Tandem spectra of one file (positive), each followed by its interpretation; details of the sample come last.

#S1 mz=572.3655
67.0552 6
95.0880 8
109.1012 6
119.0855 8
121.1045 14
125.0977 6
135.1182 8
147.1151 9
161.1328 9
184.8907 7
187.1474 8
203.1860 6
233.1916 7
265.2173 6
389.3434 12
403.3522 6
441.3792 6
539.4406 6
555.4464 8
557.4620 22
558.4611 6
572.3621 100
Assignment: By mass alone: 161.1328 C12H17+, 135.1182 C10H15+, 125.0977 C8H13O+, 67.0552 C5H7+. Eluted at 9.0 min.

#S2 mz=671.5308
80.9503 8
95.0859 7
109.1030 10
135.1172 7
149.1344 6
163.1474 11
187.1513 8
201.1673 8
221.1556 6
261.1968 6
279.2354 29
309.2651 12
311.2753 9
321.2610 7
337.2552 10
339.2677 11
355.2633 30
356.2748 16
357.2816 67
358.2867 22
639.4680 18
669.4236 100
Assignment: By mass alone: 135.1172 C10H15+, 95.0859 C7H11+. Eluted at 9.0 min.

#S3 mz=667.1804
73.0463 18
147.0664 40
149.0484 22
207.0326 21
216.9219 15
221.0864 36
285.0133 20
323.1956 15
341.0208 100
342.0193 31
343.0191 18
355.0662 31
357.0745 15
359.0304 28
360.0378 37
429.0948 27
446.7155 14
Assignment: Reads as siloxane background ion. A better scan would help confirm this. Confidence 0.93. Eluted at 9.3 min.

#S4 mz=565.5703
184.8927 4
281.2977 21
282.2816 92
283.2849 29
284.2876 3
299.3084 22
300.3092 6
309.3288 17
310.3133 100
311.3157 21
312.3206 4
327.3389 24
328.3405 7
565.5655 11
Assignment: [M+H]+ of C36H72N2O2; probably N-[2-(hexadecanoylamino)ethyl]octadecanamide, CCCCCCCCCCCCCCCCCC(=O)NCCNC(=O)CCCCCCCCCCCCCCC or a near isomer. Likely class: Fatty Acyls. Confidence 0.73. Eluted at 9.4 min.
Structure candidates for C36H72N2O2 [M+H]+, most likely first: N-[2-(hexadecanoylamino)ethyl]octadecanamide, CCCCCCCCCCCCCCCCCC(=O)NCCNC(=O)CCCCCCCCCCCCCCC, p=0.73; not listed, p=0.27

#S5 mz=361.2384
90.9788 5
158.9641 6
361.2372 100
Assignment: Ion formula probably C20H34NaO4+. A better scan would help confirm this. Eluted at 10.5 min.

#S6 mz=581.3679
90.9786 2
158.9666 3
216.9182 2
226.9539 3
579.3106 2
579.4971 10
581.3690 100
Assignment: Composition C30H54NaO9+; not identified further. This ion alone may not settle the call. Eluted at 11.4 min.

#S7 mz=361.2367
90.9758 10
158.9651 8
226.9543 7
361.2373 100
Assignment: Composition C22H33O4+; not identified further. A better scan would help confirm this. Eluted at 11.5 min.

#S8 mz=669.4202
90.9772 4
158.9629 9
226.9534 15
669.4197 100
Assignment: Ion formula probably C34H62NaO11+. This ion alone may not settle the call. Eluted at 11.8 min.

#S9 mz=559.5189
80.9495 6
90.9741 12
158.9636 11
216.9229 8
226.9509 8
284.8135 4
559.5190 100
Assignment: Reads as inorganic or metal-containing ion. Confidence 0.80. Eluted at 12.0 min.

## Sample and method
Sample origin: Homo sapiens
Acquired on: maXis
Preparation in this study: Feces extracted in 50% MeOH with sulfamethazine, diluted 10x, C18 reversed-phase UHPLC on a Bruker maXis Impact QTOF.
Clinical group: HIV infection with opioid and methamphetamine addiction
Material: feces
Treatment: with buffer
Extract: 50% methanol
Method: C18 RP-UHPLC, Bruker maXis Impact
Title: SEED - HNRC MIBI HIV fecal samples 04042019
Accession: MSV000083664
